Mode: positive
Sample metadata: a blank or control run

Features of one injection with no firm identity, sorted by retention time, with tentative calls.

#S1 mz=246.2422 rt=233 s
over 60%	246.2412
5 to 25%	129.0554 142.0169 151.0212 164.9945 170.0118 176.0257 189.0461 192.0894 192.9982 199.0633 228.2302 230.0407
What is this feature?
Composition C14H32NO2+; not identified further. A better scan would help confirm this.

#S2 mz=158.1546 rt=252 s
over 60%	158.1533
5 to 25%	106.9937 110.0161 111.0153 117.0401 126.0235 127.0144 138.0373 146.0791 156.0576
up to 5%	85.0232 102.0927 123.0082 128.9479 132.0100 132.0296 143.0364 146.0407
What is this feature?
Ion formula probably C9H20NO+. A better scan would help confirm this.

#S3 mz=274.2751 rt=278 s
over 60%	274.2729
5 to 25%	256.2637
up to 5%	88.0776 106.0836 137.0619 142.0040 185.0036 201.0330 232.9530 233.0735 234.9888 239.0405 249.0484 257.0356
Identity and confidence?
Composition C16H36NO2+; not identified further. A better scan would help confirm this.

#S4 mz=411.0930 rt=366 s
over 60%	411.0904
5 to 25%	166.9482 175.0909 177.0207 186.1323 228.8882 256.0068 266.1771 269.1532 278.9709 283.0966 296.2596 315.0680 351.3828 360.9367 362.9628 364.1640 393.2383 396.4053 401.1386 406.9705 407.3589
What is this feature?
Ion formula probably C20H15F3N2NaO3+. Another ion of the same compound would help confirm this.

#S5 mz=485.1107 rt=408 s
over 60%	485.1134 [C23H21F3N2NaO3S+ precursor]
5 to 25%	299.0677 308.9993 [C15H7FNaO3S+] 310.3230
up to 5%	191.0688 [C9H13F2S+] 207.1467 208.0748 217.0558 224.0340 225.0347 230.1102 232.9549 270.8507 283.0529 300.9001 313.2745 356.1503 387.2348 396.0956 414.9932 460.0631 465.1938
What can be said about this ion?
Ion formula probably C23H21F3N2NaO3S+. Another ion of the same compound would help confirm this.

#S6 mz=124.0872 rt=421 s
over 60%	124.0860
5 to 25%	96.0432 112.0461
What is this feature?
Composition C6H10N3+; not identified further. A better scan would help confirm this.

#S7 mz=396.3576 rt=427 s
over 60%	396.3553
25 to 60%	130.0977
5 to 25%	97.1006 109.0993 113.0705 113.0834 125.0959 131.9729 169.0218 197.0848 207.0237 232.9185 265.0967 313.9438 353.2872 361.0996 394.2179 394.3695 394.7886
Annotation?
Ranked ion formulas (unconfirmed): C23H46N3O2+ (38% of fragment height).

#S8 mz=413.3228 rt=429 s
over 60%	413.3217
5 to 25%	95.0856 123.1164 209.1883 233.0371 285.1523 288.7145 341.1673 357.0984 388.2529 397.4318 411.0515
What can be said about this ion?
Ion formula probably C22H46NaO5+. Another ion of the same compound would help confirm this.

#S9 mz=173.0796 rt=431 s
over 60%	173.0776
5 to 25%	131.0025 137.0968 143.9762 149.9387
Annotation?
Likely inorganic or metal-containing ion. A better scan would help confirm this.

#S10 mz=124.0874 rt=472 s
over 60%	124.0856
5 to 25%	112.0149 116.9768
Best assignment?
Ion formula probably C6H10N3+. A better scan would help confirm this.

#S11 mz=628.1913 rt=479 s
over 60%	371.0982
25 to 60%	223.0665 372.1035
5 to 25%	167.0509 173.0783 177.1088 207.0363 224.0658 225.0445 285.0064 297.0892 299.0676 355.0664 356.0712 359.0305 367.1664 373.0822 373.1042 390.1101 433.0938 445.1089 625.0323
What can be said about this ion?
Likely siloxane background ion. A better scan would help confirm this.

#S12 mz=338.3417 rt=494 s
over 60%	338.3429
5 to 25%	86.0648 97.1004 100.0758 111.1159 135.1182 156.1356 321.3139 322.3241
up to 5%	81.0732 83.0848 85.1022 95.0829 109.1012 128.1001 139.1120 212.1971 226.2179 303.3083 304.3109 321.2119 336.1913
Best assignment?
Probably FA 22:1 amide, C22H43NO, as [M+H]+.

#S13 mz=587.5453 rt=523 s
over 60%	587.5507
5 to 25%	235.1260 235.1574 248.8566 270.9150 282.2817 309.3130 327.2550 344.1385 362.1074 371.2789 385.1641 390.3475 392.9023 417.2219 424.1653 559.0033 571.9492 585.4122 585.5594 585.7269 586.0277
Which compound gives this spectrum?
Ion formula probably C36H72N2NaO2+. Another ion of the same compound would help confirm this.

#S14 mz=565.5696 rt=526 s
over 60%	565.5662 [C36H73N2O2+ precursor]
25 to 60%	282.2775 [C18H36NO+] 310.3107 [C20H40NO+]
5 to 25%	281.2944 [C18H37N2+] 283.2800 299.3042 [C18H39N2O+] 309.3186 311.3118 327.3398 562.5637 563.3524 563.5698
up to 5%	180.8716 191.0190 216.1003 234.0629 263.1205 297.1311 300.3162 313.1187 329.3459 541.4359
What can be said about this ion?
[M+H]+ of C36H72N2O2; a weak lead is N-[2-(hexadecanoylamino)ethyl]octadecanamide, CCCCCCCCCCCCCCCCCC(=O)NCCNC(=O)CCCCCCCCCCCCCCC or something close to it. A better scan would help confirm this.
Chance of each structure for C36H72N2O2 [M+H]+: 0.69 N-[2-(hexadecanoylamino)ethyl]octadecanamide, CCCCCCCCCCCCCCCCCC(=O)NCCNC(=O)CCCCCCCCCCCCCCC; 0.31 other

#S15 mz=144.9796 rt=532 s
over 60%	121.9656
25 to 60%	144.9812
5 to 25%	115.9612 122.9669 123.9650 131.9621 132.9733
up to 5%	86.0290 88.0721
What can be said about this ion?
Likely inorganic or metal-containing ion.

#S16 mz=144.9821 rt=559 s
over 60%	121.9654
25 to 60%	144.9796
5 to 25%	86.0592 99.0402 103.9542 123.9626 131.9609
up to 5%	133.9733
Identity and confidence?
Likely inorganic or metal-containing ion.

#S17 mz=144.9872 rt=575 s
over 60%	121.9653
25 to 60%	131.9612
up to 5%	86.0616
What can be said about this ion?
Likely inorganic or metal-containing ion. A better scan would help confirm this.

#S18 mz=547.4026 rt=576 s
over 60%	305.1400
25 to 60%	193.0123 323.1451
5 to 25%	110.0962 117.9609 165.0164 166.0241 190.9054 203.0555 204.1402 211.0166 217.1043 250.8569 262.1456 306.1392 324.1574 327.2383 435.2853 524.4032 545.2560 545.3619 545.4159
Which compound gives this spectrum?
No confident match or formula.

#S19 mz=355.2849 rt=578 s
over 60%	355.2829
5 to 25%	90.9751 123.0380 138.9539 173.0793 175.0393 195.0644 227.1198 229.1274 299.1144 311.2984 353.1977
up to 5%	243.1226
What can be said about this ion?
Ion formula probably C21H39O4+. A better scan would help confirm this.

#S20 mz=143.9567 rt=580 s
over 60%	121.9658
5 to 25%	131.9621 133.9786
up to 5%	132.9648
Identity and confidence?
Likely inorganic or metal-containing ion.

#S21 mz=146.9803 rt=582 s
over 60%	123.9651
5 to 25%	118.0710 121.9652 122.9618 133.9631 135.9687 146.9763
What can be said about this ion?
Likely inorganic or metal-containing ion.

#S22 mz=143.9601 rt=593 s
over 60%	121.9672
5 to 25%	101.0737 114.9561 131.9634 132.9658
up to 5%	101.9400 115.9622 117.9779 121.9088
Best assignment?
Likely inorganic or metal-containing ion.
